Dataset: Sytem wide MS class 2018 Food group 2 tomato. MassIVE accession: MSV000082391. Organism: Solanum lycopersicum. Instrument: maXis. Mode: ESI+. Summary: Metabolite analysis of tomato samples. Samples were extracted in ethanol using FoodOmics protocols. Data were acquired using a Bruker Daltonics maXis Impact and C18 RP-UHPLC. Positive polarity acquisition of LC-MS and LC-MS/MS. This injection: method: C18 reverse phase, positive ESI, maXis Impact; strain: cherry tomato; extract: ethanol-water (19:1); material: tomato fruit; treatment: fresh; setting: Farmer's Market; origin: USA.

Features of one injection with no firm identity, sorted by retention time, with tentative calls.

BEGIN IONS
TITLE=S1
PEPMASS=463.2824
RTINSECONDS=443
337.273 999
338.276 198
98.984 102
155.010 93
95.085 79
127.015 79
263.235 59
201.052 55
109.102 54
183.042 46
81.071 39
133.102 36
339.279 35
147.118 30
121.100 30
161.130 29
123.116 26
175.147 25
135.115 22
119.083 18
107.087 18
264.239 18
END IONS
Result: Tentatively CCCCCC=CCC=CCCCCCCCC(=O)OCC(O)COP(=O)(O)OCC or a related isomer (C23H43O7P, [M+H]+). (p = 0.53).
Peaks:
  95.085 C7H11+
  98.984 H4O4P+
  109.102 C8H13+
  127.015 C2H8O4P+
  155.010 C3H8O5P+
  183.042 C5H12O5P+
  201.052 C5H14O6P+
  337.273 C21H37O3+
Structure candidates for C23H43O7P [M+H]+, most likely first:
  CCCCCC=CCC=CCCCCCCCC(=O)OCC(O)COP(=O)(O)OCC 0.41
  CCCCCC=CCC=CCCCCCCCC(=O)OC(CO)COP(=O)(O)OCC (in silico) 0.05
  not listed 0.54

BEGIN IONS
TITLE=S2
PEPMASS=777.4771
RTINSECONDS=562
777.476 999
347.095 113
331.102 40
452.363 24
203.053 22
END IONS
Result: Ion formula probably C41H70NaO12+. (p = 0.78).
Peaks:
  203.053 C6H12NaO6+
  331.102 C14H19O9+
  777.476 C41H70NaO12+ precursor

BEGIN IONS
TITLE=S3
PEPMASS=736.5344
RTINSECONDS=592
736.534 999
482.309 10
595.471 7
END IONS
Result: Ion formula probably C40H75NNaO9+. This scan alone may not settle the call. (p = 0.73)

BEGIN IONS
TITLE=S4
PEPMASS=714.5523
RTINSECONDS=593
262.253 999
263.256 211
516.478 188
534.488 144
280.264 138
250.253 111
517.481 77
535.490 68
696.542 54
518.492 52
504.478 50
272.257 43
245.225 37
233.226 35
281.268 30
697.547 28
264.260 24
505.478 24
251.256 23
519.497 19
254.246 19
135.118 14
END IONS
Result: A weak lead: HexCer 34:2;O3, C40H75NO9, [M+H]+. (p = 0.53).
Peaks:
  250.253 C17H32N+
  262.253 C18H32N+
  272.257 C16H34NO2+
  280.264 C18H34NO+
  504.478 C33H62NO2+
  516.478 C34H62NO2+
  518.492 C34H64NO2+
  534.488 C34H64NO3+
  696.542 C40H74NO8+ loss of H2O

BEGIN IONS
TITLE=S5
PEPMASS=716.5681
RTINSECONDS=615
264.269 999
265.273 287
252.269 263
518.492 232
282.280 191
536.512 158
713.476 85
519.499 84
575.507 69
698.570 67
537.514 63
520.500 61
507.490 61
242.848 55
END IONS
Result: A weak lead: HexCer 34:1;O3, C40H77NO9, [M+H]+. (p = 0.69).
Peaks:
  252.269 C17H34N+
  264.269 C18H34N+
  282.280 C18H36NO+
  507.490 C37H63+
  518.492 C34H64NO2+

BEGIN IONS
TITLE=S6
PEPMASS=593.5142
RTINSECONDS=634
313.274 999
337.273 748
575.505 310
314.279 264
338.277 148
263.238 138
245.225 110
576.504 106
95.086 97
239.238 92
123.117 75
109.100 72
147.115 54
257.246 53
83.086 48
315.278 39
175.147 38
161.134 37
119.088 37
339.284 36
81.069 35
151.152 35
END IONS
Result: Ion formula probably C37H69O5+.
Peaks:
  83.086 C6H11+
  95.086 C7H11+
  123.117 C9H15+
  239.238 C16H31O+
  245.225 C18H29+
  257.246 C16H33O2+
  263.238 C18H31O+
  313.274 C19H37O3+
  337.273 C21H37O3+
  575.505 C37H67O4+ loss of H2O

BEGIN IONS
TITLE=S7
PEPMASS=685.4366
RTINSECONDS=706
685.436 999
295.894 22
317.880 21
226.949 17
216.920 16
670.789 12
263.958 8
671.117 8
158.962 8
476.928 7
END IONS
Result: Ion formula C42H63NaO4P+; adduct and structure open. Another ion of the same compound would help confirm this.

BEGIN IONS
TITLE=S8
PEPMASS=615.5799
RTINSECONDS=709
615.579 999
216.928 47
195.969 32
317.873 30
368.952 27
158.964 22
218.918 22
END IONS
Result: Ion formula C38H76N2NaO2+; adduct and structure open. Another ion of the same compound would help confirm this.

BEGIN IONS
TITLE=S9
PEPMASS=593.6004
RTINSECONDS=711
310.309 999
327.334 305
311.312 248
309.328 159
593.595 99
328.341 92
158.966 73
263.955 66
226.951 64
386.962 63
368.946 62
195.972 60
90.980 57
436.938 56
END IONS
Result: Tentatively CCCCCCCCCCCCCCCCCC(=O)NCCNC(=O)CCCCCCCCCCCCCCCCC or a related isomer (C38H76N2O2, [M+H]+). This scan alone may not settle the call. (p = 0.66).
Peaks:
  310.309 C20H40NO+
  593.595 C38H77N2O2+ precursor
Structure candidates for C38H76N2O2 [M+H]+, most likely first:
  CCCCCCCCCCCCCCCCCC(=O)NCCNC(=O)CCCCCCCCCCCCCCCCC 0.66
  not listed 0.34

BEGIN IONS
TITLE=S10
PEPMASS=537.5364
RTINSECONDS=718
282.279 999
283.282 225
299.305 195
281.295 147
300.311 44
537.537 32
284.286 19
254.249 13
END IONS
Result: Tentatively N-[2-(hexadecanoylamino)ethyl]hexadecanamide, CCCCCCCCCCCCCCCC(=O)NCCNC(=O)CCCCCCCCCCCCCCC or a related isomer (C34H68N2O2, [M+H]+). Class: Fatty Acyls. (p = 0.68).
Peaks:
  281.295 C18H37N2+
  282.279 C18H36NO+
  299.305 C18H39N2O+
  537.537 C34H69N2O2+ precursor
Structure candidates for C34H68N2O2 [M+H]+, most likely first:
  N-[2-(hexadecanoylamino)ethyl]hexadecanamide, CCCCCCCCCCCCCCCC(=O)NCCNC(=O)CCCCCCCCCCCCCCC 0.68
  not listed 0.32

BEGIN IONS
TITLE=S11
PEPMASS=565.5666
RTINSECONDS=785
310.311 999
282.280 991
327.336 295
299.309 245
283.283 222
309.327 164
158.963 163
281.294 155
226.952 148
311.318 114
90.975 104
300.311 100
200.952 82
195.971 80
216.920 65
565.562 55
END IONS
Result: [M+H]+ of C36H72N2O2; probably N-[2-(hexadecanoylamino)ethyl]octadecanamide, CCCCCCCCCCCCCCCCCC(=O)NCCNC(=O)CCCCCCCCCCCCCCC or a near isomer. (p = 0.72).
Peaks:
  281.294 C18H37N2+
  282.280 C18H36NO+
  309.327 C20H41N2+
  310.311 C20H40NO+
  327.336 C20H43N2O+
  565.562 C36H73N2O2+ precursor
Structure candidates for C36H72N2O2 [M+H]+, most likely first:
  N-[2-(hexadecanoylamino)ethyl]octadecanamide, CCCCCCCCCCCCCCCCCC(=O)NCCNC(=O)CCCCCCCCCCCCCCC 0.72
  not listed 0.28

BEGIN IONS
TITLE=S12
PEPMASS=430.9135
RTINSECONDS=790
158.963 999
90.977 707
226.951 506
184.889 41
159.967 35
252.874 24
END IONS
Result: Reads as inorganic or metal-containing ion. (p = 0.80)

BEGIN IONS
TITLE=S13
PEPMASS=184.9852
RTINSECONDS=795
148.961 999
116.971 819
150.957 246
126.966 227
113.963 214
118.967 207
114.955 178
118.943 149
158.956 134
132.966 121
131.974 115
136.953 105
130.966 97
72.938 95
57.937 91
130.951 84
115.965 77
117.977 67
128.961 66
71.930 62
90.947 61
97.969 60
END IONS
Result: Reads as inorganic or metal-containing ion. (p = 0.80)

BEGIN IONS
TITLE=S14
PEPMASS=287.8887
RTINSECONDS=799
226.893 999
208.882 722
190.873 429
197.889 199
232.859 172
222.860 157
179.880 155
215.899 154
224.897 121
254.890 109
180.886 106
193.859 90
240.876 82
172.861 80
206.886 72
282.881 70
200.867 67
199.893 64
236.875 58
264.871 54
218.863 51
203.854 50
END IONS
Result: Reads as inorganic or metal-containing ion. (p = 0.80)
